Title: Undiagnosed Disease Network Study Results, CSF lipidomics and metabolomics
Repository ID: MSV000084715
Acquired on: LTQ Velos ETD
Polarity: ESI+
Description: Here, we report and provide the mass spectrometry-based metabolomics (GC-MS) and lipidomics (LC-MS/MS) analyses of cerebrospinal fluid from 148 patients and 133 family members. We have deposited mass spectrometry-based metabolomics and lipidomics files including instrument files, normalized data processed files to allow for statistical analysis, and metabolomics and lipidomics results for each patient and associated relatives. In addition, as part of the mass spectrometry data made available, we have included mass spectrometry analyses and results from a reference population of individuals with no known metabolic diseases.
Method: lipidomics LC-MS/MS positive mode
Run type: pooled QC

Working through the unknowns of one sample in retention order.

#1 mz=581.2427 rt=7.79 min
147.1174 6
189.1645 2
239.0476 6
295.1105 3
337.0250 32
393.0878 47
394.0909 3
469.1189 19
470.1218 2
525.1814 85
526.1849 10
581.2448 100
Losses from the precursor: C4H8 to 525.1814. Low-mass fragments fit 147.1174 C11H15+.

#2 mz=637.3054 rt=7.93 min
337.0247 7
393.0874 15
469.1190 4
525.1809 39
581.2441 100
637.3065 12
Ion formula probably C33H51O8P2+. This ion alone may not settle the call.
Peak assignments: 337.0247: C11H15O8P2+; 393.0874: C15H23O8P2+; 469.1190: C21H27O8P2+; 525.1809: C25H35O8P2+; 581.2441: C29H43O8P2+; 637.3065: C33H51O8P2+ precursor

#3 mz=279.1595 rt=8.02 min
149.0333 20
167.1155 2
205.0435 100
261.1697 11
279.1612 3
The ion is C16H23O4+. This scan alone may not settle the call. Some main peaks are unassigned, so the spectrum may be mixed.

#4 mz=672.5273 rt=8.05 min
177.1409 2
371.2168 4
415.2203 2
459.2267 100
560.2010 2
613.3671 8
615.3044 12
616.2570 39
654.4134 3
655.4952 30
The ion is C34H74NO11+. This scan alone may not settle the call. Some main peaks are unassigned, so the spectrum may be mixed.

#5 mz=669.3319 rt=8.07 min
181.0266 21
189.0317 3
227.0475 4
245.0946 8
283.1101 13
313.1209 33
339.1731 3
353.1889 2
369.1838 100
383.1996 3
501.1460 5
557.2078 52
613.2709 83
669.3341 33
Losses from the precursor: C4H8 to 613.2709. Candidate ion formulas, none certain: C34H55O9P2+ 0.30.

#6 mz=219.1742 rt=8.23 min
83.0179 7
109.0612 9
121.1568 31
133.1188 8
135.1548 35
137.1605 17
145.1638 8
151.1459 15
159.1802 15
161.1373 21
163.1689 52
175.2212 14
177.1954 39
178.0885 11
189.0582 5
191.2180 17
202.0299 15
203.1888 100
Ion formula probably C15H23O+. This scan alone may not settle the call. Some main peaks are unassigned, so the spectrum may be mixed.

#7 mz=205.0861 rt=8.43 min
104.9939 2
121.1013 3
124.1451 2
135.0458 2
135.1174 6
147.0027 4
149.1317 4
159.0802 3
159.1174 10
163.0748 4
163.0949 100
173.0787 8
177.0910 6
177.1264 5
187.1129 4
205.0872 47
Ion formula probably C12H13O3+. This scan alone may not settle the call.

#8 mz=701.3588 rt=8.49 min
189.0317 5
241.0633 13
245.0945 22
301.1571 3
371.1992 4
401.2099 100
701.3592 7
Ion formula probably C35H59O10P2+.
Peak assignments: 189.0317: C7H10O4P+; 241.0633: C11H14O4P+; 245.0945: C11H18O4P+; 401.2099: C20H34O6P+; 701.3592: C35H59O10P2+ precursor

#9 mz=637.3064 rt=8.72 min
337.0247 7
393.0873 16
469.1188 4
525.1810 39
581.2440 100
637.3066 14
Losses from the precursor: C4H8 to 581.2440. Candidate ion formulas, none certain: C29H49O15+ 0.78. If right, neutral C29H48O15, [M+H]+. Under C29H49O15+: fragment formulas: 581.2440 C25H41O15+, 525.1810 C21H33O15+, 469.1188 C17H25O15+, 393.0873 C11H21O15+, 337.0247 C7H13O15+.

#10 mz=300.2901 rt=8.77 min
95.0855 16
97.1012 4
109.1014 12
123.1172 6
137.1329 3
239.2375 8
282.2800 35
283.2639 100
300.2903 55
Likely Palmitoylethanolamide, CCCCCCCCCCCCCCCC(=O)NCCO or a close isomer (C18H37NO2, [M+H]+). Likely class: Organonitrogen compounds.
Peak assignments: 95.0855: C7H11+; 109.1014: C8H13+; 123.1172: C9H15+; 239.2375: C16H31O+; 282.2800: C18H36NO+; 283.2639: C18H35O2+; 300.2903: C18H38NO2+ precursor
Chance of each structure for C18H37NO2 [M+H]+: 75% Palmitoylethanolamide, CCCCCCCCCCCCCCCC(=O)NCCO; 4% 2-aminoethyl hexadecanoate, CCCCCCCCCCCCCCCC(=O)OCCN; 21% none of these

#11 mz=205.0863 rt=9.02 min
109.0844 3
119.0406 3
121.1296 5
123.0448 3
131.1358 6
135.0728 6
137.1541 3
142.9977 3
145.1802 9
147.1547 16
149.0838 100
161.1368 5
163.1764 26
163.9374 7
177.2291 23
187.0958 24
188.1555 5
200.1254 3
Ion formula probably C12H13O3+. This scan alone may not settle the call. Some main peaks are unassigned, so the spectrum may be mixed.

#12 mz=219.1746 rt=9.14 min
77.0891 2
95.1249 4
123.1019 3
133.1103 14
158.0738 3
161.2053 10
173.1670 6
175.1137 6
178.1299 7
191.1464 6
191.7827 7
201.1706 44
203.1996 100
Ion formula probably C15H23O+. This scan alone may not settle the call.

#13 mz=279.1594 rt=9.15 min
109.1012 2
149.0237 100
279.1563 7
[M+H]+ of C16H22O4; a weak lead is Dibutyl phthalate, CCCCOC(=O)c1ccccc1C(=O)OCCCC or something close to it. Likely class: Benzene and substituted derivatives.
Peak assignments: 149.0237: C8H5O3+
Chance of each structure for C16H22O4 [M+H]+: 52% Dibutyl phthalate, CCCCOC(=O)c1ccccc1C(=O)OCCCC; 7% Diisobutyl phthalate, CC(C)COC(=O)c1ccccc1C(=O)OCC(C)C; 5% MEHP, CCCCC(CC)COC(=O)c1ccccc1C(=O)O; 36% none of these

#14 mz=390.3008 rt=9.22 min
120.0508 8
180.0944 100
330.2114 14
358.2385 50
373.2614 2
Ion formula probably C24H40NO3+. This scan alone may not settle the call.
Peak assignments: 180.0944: C14H12+•

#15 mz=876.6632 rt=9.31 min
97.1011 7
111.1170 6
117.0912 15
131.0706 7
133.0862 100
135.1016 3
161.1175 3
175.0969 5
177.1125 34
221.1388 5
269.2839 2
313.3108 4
Ion C44H94NO15+, likely [M+NH4]+ of C44H90O15; structure open. Likely class: Organooxygen compounds.
Peak assignments: 97.1011: C7H13+; 111.1170: C8H15+; 117.0912: C6H13O2+; 131.0706: C6H11O3+; 133.0862: C6H13O3+; 175.0969: C8H15O4+; 177.1125: C8H17O4+; 221.1388: C10H21O5+
Chance of each structure for C44H90O15 [M+NH4]+: 48% CCCCCCCCCCCCCCCCOCCOCCOCCOCCOCCOCCOCCOCCOCCOCCOCCOCCOCCOCCO; 52% none of these

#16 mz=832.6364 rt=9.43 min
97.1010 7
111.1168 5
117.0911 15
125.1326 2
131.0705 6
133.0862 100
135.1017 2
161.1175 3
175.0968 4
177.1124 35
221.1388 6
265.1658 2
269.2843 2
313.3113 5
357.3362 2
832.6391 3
[M+NH4]+ of C42H86O14; a weak lead is CCCCCCCCCCCCCCCCOCCOCCOCCOCCOCCOCCOCCOCCOCCOCCOCCOCCOCCO or something close to it. Likely class: Organooxygen compounds.
Peak assignments: 97.1010: C7H13+; 111.1168: C8H15+; 117.0911: C6H13O2+; 131.0705: C6H11O3+; 133.0862: C6H13O3+; 175.0968: C8H15O4+; 177.1124: C8H17O4+; 221.1388: C10H21O5+; 313.3113: C20H41O2+; 832.6391: C42H90NO14+ precursor
Chance of each structure for C42H86O14 [M+NH4]+: 56% CCCCCCCCCCCCCCCCOCCOCCOCCOCCOCCOCCOCCOCCOCCOCCOCCOCCOCCO; 44% none of these

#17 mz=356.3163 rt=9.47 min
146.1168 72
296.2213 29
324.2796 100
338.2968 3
The ion is C21H42NO3+. This scan alone may not settle the call. Some main peaks are unassigned, so the spectrum may be mixed.

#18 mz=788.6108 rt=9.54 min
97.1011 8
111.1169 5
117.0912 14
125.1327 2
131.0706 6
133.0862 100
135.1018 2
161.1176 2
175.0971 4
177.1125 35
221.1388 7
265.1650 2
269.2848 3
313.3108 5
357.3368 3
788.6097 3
[M+NH4]+ of C40H82O13; a weak lead is CCCCCCCCCCCCCCCCOCCOCCOCCOCCOCCOCCOCCOCCOCCOCCOCCOCCO or something close to it. Likely class: Organooxygen compounds.
Peak assignments: 97.1011: C7H13+; 111.1169: C8H15+; 117.0912: C6H13O2+; 131.0706: C6H11O3+; 133.0862: C6H13O3+; 175.0971: C8H15O4+; 177.1125: C8H17O4+; 221.1388: C10H21O5+; 313.3108: C20H41O2+; 788.6097: C40H86NO13+ precursor
Chance of each structure for C40H82O13 [M+NH4]+: 58% CCCCCCCCCCCCCCCCOCCOCCOCCOCCOCCOCCOCCOCCOCCOCCOCCOCCO; 4% CCCCCCCCC(CCCCCC)COCCOCCOCCOCCOCCOCCOCCOCCOCCOCCOCCOCCO; 38% none of these

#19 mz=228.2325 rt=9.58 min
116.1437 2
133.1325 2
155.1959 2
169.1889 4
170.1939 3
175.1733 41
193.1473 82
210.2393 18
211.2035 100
The ion is C14H30NO+. This scan alone may not settle the call.

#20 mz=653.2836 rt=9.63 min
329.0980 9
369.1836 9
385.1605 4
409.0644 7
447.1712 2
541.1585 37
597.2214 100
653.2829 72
Losses from the precursor: C4H8 to 597.2214. Candidate ion formulas, none certain: C36H40F3N2O6+ 0.89; C36H42N2NaO8+ 0.10. If right, neutral C36H39F3N2O6, [M+H]+. Under C36H40F3N2O6+: fragments: 597.2214 C32H32F3N2O6+, 541.1585 C28H24F3N2O6+, 385.1605 C26H22FO2+, 329.0980 C22H14FO2+.

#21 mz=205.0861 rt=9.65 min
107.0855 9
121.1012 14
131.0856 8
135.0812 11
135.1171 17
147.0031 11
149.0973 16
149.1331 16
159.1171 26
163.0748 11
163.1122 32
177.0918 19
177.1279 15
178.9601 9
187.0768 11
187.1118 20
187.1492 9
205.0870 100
Ion formula probably C12H13O3+. This scan alone may not settle the call.

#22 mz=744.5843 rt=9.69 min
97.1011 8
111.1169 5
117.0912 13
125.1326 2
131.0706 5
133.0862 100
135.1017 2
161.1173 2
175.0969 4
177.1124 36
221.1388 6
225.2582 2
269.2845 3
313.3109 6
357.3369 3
[M+NH4]+ of C38H78O12; a weak lead is CCCCCCCCCCCCCCCCOCCOCCOCCOCCOCCOCCOCCOCCOCCOCCOCCO or something close to it. Likely class: Organooxygen compounds.
Peak assignments: 97.1011: C7H13+; 111.1169: C8H15+; 117.0912: C6H13O2+; 131.0706: C6H11O3+; 133.0862: C6H13O3+; 177.1124: C8H17O4+; 221.1388: C10H21O5+; 313.3109: C20H41O2+
Chance of each structure for C38H78O12 [M+NH4]+: 62% CCCCCCCCCCCCCCCCOCCOCCOCCOCCOCCOCCOCCOCCOCCOCCOCCO; 38% none of these

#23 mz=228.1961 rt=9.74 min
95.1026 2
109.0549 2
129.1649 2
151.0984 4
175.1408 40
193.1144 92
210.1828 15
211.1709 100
The ion is C13H26NO2+. This scan alone may not settle the call. Some main peaks are unassigned, so the spectrum may be mixed.

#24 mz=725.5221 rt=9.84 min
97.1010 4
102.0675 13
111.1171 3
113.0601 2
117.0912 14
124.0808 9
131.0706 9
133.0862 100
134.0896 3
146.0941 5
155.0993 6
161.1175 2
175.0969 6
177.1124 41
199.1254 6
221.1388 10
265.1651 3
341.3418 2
Low-mass fragments fit 133.0862 C6H13O3+, 131.0706 C6H11O3+, 117.0912 C6H13O2+. Commonly read as 133.0862 (polyethylene glycol unit), though other structures fit.

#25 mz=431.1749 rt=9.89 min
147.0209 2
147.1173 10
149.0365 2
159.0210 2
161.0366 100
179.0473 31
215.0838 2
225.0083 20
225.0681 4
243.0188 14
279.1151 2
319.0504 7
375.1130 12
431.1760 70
Ion formula probably C20H33O6P2+.
Peak assignments: 147.1173: C11H15+; 161.0366: C6H10O3P+; 225.0083: C6H11O5P2+; 243.0188: C6H13O6P2+; 319.0504: C12H17O6P2+; 375.1130: C16H25O6P2+; 431.1760: C20H33O6P2+ precursor
Chance of each structure for C20H32O6P2 [M+H]+: 18% COP1OCC2(CO1)COP(Oc1ccc(C(C)(C)C)cc1C(C)(C)C)OC2 (in silico); 82% none of these
